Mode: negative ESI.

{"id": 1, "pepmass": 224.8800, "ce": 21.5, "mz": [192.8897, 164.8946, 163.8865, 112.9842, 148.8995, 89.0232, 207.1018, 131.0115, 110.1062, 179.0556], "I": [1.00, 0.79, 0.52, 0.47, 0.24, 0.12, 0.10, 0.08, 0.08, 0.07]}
Reads as inorganic or metal-containing ion. The spectrum may be mixed. Observed at 1755 s.

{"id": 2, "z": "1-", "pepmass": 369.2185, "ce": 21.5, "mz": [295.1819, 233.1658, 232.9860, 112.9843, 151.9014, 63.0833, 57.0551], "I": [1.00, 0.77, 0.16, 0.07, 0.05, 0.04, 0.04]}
Formula candidates: C22H29N2O3- (score 0.93, explains 59%). The first would be C22H30N2O3 as [M-H]-. If C22H29N2O3-: fragments: 295.1819 C19H23N2O-, 233.1658 C14H21N2O-. Observed at 1755 s.

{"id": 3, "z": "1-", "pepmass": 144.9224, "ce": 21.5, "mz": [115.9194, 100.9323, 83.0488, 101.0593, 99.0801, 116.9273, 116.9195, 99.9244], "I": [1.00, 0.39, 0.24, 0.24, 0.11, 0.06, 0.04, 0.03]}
Reads as inorganic or metal-containing ion. Observed at 1755 s.

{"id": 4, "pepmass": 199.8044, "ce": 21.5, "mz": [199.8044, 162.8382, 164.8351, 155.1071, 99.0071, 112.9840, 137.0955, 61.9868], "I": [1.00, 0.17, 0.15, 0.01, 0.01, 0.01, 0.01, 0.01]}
Reads as inorganic or metal-containing ion. This scan alone may not settle the call. Observed at 1755 s.

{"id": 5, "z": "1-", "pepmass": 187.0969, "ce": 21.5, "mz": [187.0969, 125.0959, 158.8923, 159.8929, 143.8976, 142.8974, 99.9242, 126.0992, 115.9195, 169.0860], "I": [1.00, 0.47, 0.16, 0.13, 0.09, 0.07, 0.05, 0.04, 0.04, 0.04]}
Reads as inorganic or metal-containing ion. This scan alone may not settle the call. Observed at 1756 s.

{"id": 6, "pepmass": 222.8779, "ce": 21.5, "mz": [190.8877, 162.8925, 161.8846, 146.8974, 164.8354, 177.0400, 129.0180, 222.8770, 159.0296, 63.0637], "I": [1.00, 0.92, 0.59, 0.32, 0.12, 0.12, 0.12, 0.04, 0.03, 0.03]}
Reads as inorganic or metal-containing ion. Observed at 1756 s.

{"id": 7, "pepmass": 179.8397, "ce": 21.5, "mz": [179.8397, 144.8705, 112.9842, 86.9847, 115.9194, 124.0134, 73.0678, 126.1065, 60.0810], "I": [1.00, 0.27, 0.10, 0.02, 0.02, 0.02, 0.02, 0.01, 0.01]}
Reads as inorganic or metal-containing ion. Observed at 1756 s.

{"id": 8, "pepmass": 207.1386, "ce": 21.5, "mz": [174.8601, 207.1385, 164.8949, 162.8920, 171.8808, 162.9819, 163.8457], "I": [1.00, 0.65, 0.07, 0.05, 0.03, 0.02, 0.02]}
Reads as inorganic or metal-containing ion. The spectrum may be mixed. Observed at 1756 s.

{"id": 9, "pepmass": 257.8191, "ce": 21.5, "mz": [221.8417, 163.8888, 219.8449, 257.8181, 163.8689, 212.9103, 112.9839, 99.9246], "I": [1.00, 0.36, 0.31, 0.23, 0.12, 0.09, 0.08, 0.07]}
Reads as inorganic or metal-containing ion. Observed at 1756 s.

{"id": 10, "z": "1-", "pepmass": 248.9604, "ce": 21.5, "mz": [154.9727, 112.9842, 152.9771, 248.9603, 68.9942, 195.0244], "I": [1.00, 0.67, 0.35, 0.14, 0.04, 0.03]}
Reads as inorganic or metal-containing ion. Observed at 1757 s.

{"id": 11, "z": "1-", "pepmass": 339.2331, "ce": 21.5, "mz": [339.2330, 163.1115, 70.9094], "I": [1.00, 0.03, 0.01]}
Ion formula C23H31O2-; adduct and structure open. This scan alone may not settle the call. Observed at 1757 s.

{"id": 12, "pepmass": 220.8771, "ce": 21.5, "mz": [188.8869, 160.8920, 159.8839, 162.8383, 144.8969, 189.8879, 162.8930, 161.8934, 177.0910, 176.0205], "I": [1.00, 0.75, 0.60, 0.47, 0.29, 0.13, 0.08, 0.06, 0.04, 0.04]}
Reads as inorganic or metal-containing ion. Observed at 1757 s.

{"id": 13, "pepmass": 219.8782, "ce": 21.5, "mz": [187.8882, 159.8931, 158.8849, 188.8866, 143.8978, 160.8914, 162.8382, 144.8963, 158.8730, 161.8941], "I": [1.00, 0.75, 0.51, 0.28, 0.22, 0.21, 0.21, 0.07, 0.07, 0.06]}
Reads as inorganic or metal-containing ion. Observed at 1757 s.

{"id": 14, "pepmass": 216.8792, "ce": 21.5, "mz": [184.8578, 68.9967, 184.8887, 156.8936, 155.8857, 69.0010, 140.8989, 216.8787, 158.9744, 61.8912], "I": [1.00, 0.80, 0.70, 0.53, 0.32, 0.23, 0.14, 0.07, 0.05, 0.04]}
Reads as inorganic or metal-containing ion. Observed at 1757 s.

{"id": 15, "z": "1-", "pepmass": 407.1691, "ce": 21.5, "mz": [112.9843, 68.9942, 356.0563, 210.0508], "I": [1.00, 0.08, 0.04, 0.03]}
Ion formula C19H26F3O6-; adduct and structure open. This ion alone may not settle the call. Observed at 1758 s.

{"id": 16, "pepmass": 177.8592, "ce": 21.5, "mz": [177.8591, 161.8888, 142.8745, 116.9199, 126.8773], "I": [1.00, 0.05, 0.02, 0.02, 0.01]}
Reads as inorganic or metal-containing ion. Observed at 1758 s.

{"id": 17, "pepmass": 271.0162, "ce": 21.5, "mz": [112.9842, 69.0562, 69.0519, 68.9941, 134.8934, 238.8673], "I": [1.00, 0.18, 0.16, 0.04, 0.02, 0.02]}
Reads as inorganic or metal-containing ion. Observed at 1758 s.

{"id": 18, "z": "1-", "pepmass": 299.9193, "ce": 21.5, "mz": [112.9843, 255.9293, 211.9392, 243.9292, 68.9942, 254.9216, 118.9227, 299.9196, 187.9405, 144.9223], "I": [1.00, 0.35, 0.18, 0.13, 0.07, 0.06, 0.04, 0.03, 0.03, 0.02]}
Reads as inorganic or metal-containing ion. Observed at 1759 s.

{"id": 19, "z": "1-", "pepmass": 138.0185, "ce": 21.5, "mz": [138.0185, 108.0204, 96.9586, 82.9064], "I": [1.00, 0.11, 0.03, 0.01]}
Reads as inorganic or metal-containing ion. This scan alone may not settle the call. Observed at 1759 s.

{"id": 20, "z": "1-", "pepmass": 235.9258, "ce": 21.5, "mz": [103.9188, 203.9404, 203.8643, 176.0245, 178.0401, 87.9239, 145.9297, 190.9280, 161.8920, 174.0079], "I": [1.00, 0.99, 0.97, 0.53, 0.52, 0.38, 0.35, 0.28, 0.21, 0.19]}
Reads as inorganic or metal-containing ion. Observed at 1759 s.

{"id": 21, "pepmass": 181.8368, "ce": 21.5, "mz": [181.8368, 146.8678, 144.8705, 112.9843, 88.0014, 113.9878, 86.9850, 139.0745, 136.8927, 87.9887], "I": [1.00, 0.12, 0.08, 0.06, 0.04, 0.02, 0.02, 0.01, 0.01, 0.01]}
Reads as inorganic or metal-containing ion. Observed at 1759 s.

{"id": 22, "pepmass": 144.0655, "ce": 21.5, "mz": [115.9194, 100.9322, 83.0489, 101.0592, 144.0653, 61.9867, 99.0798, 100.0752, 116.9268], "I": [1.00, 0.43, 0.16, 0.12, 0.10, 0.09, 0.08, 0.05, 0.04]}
Reads as inorganic or metal-containing ion. Observed at 1759 s.

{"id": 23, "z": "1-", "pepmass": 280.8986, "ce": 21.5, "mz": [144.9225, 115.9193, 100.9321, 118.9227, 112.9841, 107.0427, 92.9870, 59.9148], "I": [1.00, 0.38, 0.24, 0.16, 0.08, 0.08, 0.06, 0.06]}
Reads as inorganic or metal-containing ion. Observed at 1759 s.

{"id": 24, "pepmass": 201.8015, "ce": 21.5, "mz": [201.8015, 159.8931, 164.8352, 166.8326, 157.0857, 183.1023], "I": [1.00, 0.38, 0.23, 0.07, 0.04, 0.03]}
Reads as inorganic or metal-containing ion. The spectrum may be mixed. Observed at 1759 s.

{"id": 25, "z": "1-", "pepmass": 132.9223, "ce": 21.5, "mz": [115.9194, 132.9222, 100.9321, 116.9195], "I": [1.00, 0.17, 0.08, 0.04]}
Reads as inorganic or metal-containing ion. This scan alone may not settle the call. Observed at 1760 s.

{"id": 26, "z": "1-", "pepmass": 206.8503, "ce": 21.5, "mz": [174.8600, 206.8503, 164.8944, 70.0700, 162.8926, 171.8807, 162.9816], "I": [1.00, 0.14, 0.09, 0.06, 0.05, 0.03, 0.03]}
Reads as inorganic or metal-containing ion. Observed at 1760 s.

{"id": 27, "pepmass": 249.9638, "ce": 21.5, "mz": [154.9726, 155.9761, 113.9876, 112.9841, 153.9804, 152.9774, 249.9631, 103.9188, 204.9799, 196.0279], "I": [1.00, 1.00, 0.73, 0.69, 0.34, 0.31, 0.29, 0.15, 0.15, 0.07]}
Reads as inorganic or metal-containing ion. Observed at 1760 s.

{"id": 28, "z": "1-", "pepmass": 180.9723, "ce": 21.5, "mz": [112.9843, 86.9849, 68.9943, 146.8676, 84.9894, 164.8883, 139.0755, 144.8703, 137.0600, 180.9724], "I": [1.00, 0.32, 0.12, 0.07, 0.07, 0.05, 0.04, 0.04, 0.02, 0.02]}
Reads as inorganic or metal-containing ion. Observed at 1760 s.

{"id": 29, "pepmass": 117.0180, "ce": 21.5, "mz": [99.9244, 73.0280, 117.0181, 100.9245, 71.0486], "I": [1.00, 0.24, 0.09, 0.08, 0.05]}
Reads as inorganic or metal-containing ion. The spectrum may be mixed. Observed at 1760 s.

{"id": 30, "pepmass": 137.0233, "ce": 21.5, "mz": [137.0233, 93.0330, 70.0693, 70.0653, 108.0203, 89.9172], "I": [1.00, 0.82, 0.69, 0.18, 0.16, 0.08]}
Precursor loses CO2 to 93.0330. The spectrum may be mixed. Observed at 1761 s.

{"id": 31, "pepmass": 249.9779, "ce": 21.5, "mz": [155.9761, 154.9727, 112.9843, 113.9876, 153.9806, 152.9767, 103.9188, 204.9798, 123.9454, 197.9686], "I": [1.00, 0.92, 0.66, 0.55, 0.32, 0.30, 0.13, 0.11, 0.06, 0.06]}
Reads as inorganic or metal-containing ion. The spectrum may be mixed. Observed at 1761 s.

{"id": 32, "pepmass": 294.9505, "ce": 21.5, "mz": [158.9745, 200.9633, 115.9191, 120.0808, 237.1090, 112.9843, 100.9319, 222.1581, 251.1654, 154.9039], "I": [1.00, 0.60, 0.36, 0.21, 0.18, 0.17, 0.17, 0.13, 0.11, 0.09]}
Reads as inorganic or metal-containing ion. Observed at 1761 s.

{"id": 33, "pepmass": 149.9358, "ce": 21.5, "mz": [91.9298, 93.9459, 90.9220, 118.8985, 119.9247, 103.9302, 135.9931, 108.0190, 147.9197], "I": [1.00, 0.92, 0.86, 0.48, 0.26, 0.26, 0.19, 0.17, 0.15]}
Reads as inorganic or metal-containing ion. Observed at 1761 s.

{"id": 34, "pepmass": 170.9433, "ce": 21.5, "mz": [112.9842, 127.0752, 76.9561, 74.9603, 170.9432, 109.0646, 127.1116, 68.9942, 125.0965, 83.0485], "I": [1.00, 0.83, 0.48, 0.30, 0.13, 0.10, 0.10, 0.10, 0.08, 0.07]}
Reads as inorganic or metal-containing ion. The spectrum may be mixed. Observed at 1761 s.

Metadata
Organism or sample type: Solanum lycopersicum
MS platform: Thermo Q Exactive Plus Orbitrap
Extract: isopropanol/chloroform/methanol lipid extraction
Strain: Moneymaker
Treatment: hypoxia (48 h waterlogging)
Method: C30 reversed phase, negative mode
Material: roots
Run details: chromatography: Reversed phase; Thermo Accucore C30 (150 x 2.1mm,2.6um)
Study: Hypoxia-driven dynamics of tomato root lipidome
